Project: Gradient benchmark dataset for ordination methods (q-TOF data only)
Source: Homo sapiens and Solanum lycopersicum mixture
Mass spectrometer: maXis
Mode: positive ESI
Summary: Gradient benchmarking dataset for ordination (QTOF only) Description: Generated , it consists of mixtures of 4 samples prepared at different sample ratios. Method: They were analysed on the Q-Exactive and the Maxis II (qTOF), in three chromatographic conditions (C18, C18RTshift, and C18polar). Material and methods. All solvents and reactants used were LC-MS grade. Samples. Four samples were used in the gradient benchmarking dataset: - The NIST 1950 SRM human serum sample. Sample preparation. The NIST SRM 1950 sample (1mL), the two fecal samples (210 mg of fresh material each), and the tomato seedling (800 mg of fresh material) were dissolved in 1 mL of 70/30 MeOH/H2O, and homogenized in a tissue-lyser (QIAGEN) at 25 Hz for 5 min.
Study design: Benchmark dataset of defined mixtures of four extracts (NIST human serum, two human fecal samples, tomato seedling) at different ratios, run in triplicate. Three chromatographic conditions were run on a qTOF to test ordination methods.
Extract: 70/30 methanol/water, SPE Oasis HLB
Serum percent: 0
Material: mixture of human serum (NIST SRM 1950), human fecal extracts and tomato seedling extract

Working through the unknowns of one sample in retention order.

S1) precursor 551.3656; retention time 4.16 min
126.0907:2 136.1121:1 166.0862:2 180.1011:2 299.1747:3 300.1823:10 301.1902:56[C18H25N2O2+] 302.1934:11 303.1714:1 303.1924:1 425.2646:1 426.2744:100[C25H36N3O3+] 427.2778:28 428.2810:4 549.3441:1 551.3588:49[precursor]
Result: Best ion formula, uncertain: C32H47N4O4+.

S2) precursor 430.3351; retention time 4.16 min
121.0616:8 133.1034:5 140.1088:5 147.1162:7[C11H15+] 161.0969:9 161.1331:29[C12H17+] 162.0938:5 162.1330:7 165.0897:14[C10H13O2+] 179.1099:6 255.2094:24[C19H27+] 256.2100:6 273.2218:73[C19H29O+] 274.2240:12 383.2942:33[C26H39O2+ (CH5NO lost)] 384.2945:12 414.3333:21 430.3315:100[precursor]
Result: The ion is C27H44NO3+. Likely class: Steroids and steroid derivatives. A better scan would help confirm this.

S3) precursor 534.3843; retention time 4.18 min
161.0965:6[C11H13O+] 161.1350:7 178.1230:8[C11H16NO+] 255.2125:6 281.2260:11[C21H29+] 299.2357:44[C21H31O+] 300.2401:10 317.2465:23[C21H33O2+] 318.2493:8 427.3205:28[C28H43O3+] 428.3234:6 456.3450:30[C29H46NO3+ (C2H6O3 lost)] 457.3502:13 474.3568:100[C29H48NO4+ (C2H4O2 lost)] 475.3610:34 476.3654:5 516.3661:14[C31H50NO5+ (H2O lost)] 534.3788:49[precursor]
Result: C31H52NO6+; most likely C31H51NO6 as [M+H]+. No structure assigned.

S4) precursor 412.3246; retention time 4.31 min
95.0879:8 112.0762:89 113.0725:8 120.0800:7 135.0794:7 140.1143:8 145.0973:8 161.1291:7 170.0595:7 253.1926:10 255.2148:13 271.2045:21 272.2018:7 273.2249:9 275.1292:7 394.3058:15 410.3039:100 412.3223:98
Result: The ion is C27H42NO2+.

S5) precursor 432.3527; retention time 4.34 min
112.0752:20[C6H10NO+] 124.1122:5[C8H14N+] 140.1059:3 147.1175:5[C11H15+] 149.0960:3 159.1184:3 161.1306:7 163.1107:3 255.2117:7 271.2060:5[C19H27O+] 273.2217:7[C19H29O+] 274.2271:3 396.3191:3 412.3192:21 413.3228:11 414.3349:100[C27H44NO2+ (H2O lost)] 415.3389:26 416.3403:3
Result: [M+H]+ of C27H45NO3; a weak lead is CC1CNC2C(C)C3C(CC4C5CCC6CC(O)CCC6(C)C5CCC43C)OC2(O)C1 or something close to it.
Ranked candidates for C27H45NO3 [M+H]+: 0.18 CC1CNC2C(C)C3C(CC4C5CCC6CC(O)CCC6(C)C5CCC43C)OC2(O)C1; 0.06 CC1CNC2(CC1O)OC1CC3C4CCC5CC(O)CCC5(C)C4CCC3(C)C1C2C; 0.03 Peimine, CC1CCC2N(C1)CC1C3CC4C(CC(O)C5CC(O)CCC54C)C3CCC1C2(C)O; 0.73 something else

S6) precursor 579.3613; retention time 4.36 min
136.1130:9 212.0917:7[C10H14NO4+] 255.1488:26[C16H19N2O+] 257.1615:5 259.1821:5 271.1457:4 315.1712:11[C21H21N3+•] 329.1436:4 329.1851:55[C19H25N2O3+] 330.1897:11 422.1859:5 422.2453:100[C30H32NO+] 423.2433:22 424.2486:5 455.2762:23 456.2782:8 547.3295:16 548.3320:8
Result: C33H47N4O5+; most likely C33H46N4O5 as [M+H]+. No structure assigned.

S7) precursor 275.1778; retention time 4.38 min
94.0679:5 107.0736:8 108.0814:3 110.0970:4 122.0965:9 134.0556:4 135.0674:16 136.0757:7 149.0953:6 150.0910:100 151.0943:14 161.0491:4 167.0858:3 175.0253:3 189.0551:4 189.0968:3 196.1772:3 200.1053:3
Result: Tentative formulas, best first: C16H23N2O2+ (48% of fragment height). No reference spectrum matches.

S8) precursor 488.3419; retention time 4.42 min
135.0803:15[C9H11O+] 147.0795:11[C10H11O+] 161.0962:12[C11H13O+] 161.1317:38[C12H17+] 255.2100:35[C19H27+] 271.2050:84[C19H27O+] 272.2067:13 273.2205:59[C19H29O+] 381.2790:35[C26H37O2+] 382.2797:9 410.3036:41[C27H40NO2+ (C2H6O3 lost)] 411.3053:13 412.3203:23[C27H42NO2+ (C2H4O3 lost)] 428.3154:100[C27H42NO3+ (C2H4O2 lost)] 429.3173:29 443.3155:11[C28H43O4+ (CH3NO lost)] 470.3279:15 488.3367:39[precursor]
Result: C29H46NO5+; most likely C29H45NO5 as [M+H]+. No structure assigned. A better scan would help confirm this.

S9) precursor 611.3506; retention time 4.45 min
108.0804:6[C7H10N+] 126.0919:14[C7H12NO+] 148.0764:9 150.0908:40[C9H12NO+] 166.0866:14[C9H12NO2+] 168.1018:100[C9H14NO2+] 169.1041:16 170.1020:6 273.1627:7[C21H21+] 275.1418:4[C20H19O+] 275.1754:61[C16H23N2O2+] 276.1752:10[C20H22N+] 291.1747:6[C21H23O+] 293.1855:95[C16H25N2O3+] 294.1908:21 295.1917:5 319.1698:9[C22H23O2+] 341.1524:6
Result: C33H47N4O7+; most likely C33H46N4O7 as [M+H]+. No structure assigned. Likely class: Tetrapyrroles and derivatives.

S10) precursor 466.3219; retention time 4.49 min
158.0804:31[C7H12NO3+] 159.1155:21[C12H15+] 171.1141:14 199.1480:40[C15H19+] 209.1320:51[C16H17+] 211.1496:25 213.1644:42 225.1637:20[C17H21+] 227.1412:48 227.1807:16 229.1574:17[C16H21O+] 243.1751:14 319.2415:51[C24H31+] 320.2451:21 337.2512:100[C24H33O+] 338.2547:27 412.2846:93[C26H38NO3+ (3 H2O lost)] 413.2880:26
Result: [M+H]+ of C26H43NO6; best candidate, uncertain: glycocholic acid, CC(CCC(=O)NCC(=O)O)C1CCC2C3C(O)CC4CC(O)CCC4(C)C3CC(O)C12C. Likely class: Steroids and steroid derivatives.
Ranked candidates for C26H43NO6 [M+H]+: 0.53 glycocholic acid, CC(CCC(=O)NCC(=O)O)C1CCC2C3C(O)CC4CC(O)CCC4(C)C3CC(O)C12C; 0.47 something else

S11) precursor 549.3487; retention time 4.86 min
126.0897:6 187.1244:8 227.1540:7[C15H19N2+] 245.1623:8 257.1647:42[C16H21N2O+] 258.1681:8 285.1583:16[C17H21N2O2+] 286.1619:7 299.1763:46 300.1837:100[C18H24N2O2+•] 301.1877:22 422.2456:11[C30H32NO+] 423.2479:10 424.2594:87[C25H34N3O3+] 425.2635:42 426.2721:8 547.3553:16 549.3445:86[precursor]
Result: Best ion formula, uncertain: C32H45N4O4+.

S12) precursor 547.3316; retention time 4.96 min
255.1485:38[C16H19N2O+] 256.1506:7 257.1654:2 271.1400:2 300.1864:1 348.2090:1 362.2268:3 363.2259:1 420.2281:2 421.2370:1 422.2428:100[C25H32N3O3+] 423.2472:29 424.2503:5 545.3425:1 547.3257:16[precursor]
Result: C32H43N4O4+; most likely C32H42N4O4 as [M+H]+. No structure assigned. Likely class: Tetrapyrroles and derivatives.

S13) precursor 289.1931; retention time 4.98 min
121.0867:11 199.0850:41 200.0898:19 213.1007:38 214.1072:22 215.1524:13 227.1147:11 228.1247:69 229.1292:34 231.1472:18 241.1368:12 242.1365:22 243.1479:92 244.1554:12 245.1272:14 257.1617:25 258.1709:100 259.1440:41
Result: Neutral losses: C2H6O to 243.1479. No formula scored well. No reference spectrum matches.

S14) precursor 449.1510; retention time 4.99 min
86.0609:8 131.0872:3 147.1201:3 159.1163:4[C12H15+] 180.0974:3 210.1494:3 258.0354:13 260.0255:6 263.1815:3 271.2129:3 286.0253:100[C15H9ClNO3+] 287.0259:13 288.0249:18 289.2109:4 318.0504:18 320.0505:4 346.0871:3 364.0928:5[C18H19ClNO5+ (C4H7NO lost)]
Result: C22H26ClN2O6+; most likely C22H25ClN2O6 as [M+H]+. No structure assigned. A better scan would help confirm this.
Ranked candidates for C22H25ClN2O6 [M+H]+: 0.08 CCOC(=O)c1c(COCCNC(C)=O)nc(C)c(C(=O)OC)c1-c1ccccc1Cl (in silico); 0.06 COC(=O)c1c(C)nc(CO)c(C(=O)NC(CC(C)C)C(=O)O)c1-c1ccccc1Cl (in silico); 0.86 something else

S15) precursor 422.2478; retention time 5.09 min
108.0802:6[C7H10N+] 126.0909:2 130.0649:100[C9H8N+] 131.0676:10 135.1154:1 150.0899:4 168.1018:30[C9H14NO2+] 169.1036:5 180.1017:31[C10H14NO2+] 181.1052:3 275.1725:3 286.0262:3 288.0248:2 293.1839:6 295.1446:14[C18H19N2O2+] 296.1463:4
Result: C25H32N3O3+; most likely C25H31N3O3 as [M+H]+. No structure assigned.

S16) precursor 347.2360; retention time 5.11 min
130.0644:23[C9H8N+] 146.0601:9[C9H8NO+] 149.0698:44[C8H9N2O+] 158.0594:23[C10H8NO+] 159.0665:26 161.0704:13[C9H9N2O+] 174.0550:12[C10H8NO2+] 175.0854:100[C10H11N2O+] 192.0649:32[C10H10NO3+] 218.0803:67[C12H12NO3+] 219.0807:18 221.0900:50 244.2063:23[C17H26N+] 270.1863:18 287.2109:41[C18H27N2O+ (C2H4O2 lost)] 288.2159:13 330.2086:15 347.2321:94[precursor]
Result: C20H31N2O3+; most likely C20H30N2O3 as [M+H]+. No structure assigned.

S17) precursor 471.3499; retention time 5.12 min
149.0966:14[C10H13O+] 149.1308:8 157.1056:8 161.1316:28[C12H17+] 163.1097:8 173.1320:8[C13H17+] 187.1439:9 205.1610:8 271.2046:100[C19H27O+] 272.2104:13 273.2231:11 383.2940:25[C26H39O2+ (C4H8O2 lost)] 384.2971:8 394.3104:15 395.2993:8 412.3204:75 413.3210:18 454.3319:12
Result: Best ion formula, uncertain: C30H47O4+.

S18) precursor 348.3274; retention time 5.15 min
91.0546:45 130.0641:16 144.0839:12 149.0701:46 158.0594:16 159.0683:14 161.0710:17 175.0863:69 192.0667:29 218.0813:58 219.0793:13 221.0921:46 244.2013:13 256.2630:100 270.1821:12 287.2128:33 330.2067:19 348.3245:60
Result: Best ion formula, uncertain: C23H42NO+. Some main peaks are unassigned, so the spectrum may be mixed.

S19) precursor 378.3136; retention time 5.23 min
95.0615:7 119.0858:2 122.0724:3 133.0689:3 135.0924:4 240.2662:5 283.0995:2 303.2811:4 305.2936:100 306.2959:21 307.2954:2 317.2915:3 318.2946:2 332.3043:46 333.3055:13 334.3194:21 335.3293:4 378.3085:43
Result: Neutral losses: CO2 to 334.3194, CH2O2 to 332.3043. Tentative formulas, best first: C22H40N3O2+ (44% of fragment height). The first would be C22H39N3O2 as [M+H]+. Assuming C22H40N3O2+: fragments: 334.3194 C21H40N3+, 332.3043 C21H38N3+, 305.2936 C20H37N2+. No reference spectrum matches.

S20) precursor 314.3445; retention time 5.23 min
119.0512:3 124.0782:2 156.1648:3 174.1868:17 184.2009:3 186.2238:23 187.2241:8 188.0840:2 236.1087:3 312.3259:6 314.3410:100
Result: The ion is C20H44NO+. A better scan would help confirm this.

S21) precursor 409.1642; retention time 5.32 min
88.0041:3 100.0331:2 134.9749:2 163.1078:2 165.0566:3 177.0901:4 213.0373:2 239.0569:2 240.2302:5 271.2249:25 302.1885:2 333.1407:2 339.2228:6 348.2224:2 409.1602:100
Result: Best ion formula, uncertain: C22H26NaO6+. Another ion of the same compound would help confirm this.

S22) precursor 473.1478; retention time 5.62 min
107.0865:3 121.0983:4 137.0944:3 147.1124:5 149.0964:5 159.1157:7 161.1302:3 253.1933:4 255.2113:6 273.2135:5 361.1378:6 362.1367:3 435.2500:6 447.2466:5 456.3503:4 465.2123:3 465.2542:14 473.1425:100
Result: The ion is C22H27ClN2NaO6+. Another ion of the same compound would help confirm this.

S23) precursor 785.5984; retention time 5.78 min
135.1178:6 147.1181:5 161.1328:6[C12H17+] 195.1388:8 219.1698:4 221.1523:5[C14H21O2+] 235.1710:4 243.2088:5 249.1880:4 263.2028:7 337.2487:4 339.2659:11[C24H35O+] 355.2643:12 356.2916:18 357.2780:100[C24H37O2+] 358.2808:31 373.2678:18 375.2883:5[C24H39O3+]
Result: The ion is C48H81O8+. A better scan would help confirm this.

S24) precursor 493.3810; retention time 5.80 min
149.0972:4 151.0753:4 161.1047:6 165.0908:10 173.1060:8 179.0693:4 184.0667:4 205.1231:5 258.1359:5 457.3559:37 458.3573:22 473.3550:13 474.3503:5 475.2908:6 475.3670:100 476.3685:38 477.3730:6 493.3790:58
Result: Neutral losses: H2O to 475.3670, 2 H2O to 457.3559. No formula scored well. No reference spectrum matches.

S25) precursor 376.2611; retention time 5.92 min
125.0708:4[C6H9N2O+] 126.0552:5[C6H8NO2+] 208.1452:8[C13H20O2+•] 209.1277:21[C11H17N2O2+] 210.1150:3 210.1302:5 218.1286:11[C12H16N3O+] 219.1119:5[C12H15N2O2+] 275.1718:12 276.1751:3 292.2010:38[C16H26N3O2+ (C5H8O lost)] 293.1866:17[C16H25N2O3+ (C5H9N lost)] 294.1945:4[C19H24N3+ (C2H10O3 lost)] 302.1844:47[C17H24N3O2+ (C4H10O lost)] 303.1888:8 357.2764:2 358.2512:4 376.2576:100[precursor]
Result: [M+H]+ of C21H33N3O3; best candidate, uncertain: CC(C)(C)C(=O)Nc1cc(NC(=O)C(C)(C)C)cc(NC(=O)C(C)(C)C)c1. Likely class: Benzene and substituted derivatives.
Ranked candidates for C21H33N3O3 [M+H]+: 0.51 CC(C)(C)C(=O)Nc1cc(NC(=O)C(C)(C)C)cc(NC(=O)C(C)(C)C)c1; 0.49 something else
